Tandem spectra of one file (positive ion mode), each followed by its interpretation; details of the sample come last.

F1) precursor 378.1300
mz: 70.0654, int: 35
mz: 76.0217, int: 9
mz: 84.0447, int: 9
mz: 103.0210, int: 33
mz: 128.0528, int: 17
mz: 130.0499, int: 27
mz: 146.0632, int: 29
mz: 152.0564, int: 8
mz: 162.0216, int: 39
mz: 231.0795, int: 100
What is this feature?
Tentative composition C13H26NNaO8P+. Another ion of the same compound would help confirm this. tR 26 s.

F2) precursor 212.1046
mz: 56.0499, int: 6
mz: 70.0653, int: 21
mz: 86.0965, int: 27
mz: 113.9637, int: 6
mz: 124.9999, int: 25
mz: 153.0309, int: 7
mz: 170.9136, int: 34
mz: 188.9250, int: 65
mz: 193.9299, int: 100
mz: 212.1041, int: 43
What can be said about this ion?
Composition C7H19NO4P+; not identified further. This scan alone may not settle the call. tR 26 s.

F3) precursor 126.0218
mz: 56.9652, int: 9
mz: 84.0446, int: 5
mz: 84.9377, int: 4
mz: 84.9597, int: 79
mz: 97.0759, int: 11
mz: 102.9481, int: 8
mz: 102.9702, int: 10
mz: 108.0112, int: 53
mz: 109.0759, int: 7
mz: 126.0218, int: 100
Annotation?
[M+H]+ of C2H7NO3S: Taurine, NCCS(=O)(=O)O. tR 25 s.

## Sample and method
Organism: Mus musculus
Mass spectrometer: Q Exactive
Preparation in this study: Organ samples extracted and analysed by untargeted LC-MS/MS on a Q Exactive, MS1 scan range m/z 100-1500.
Sex: female
Material: brain
Data set: ABX 3D Mouse Plates 22-28
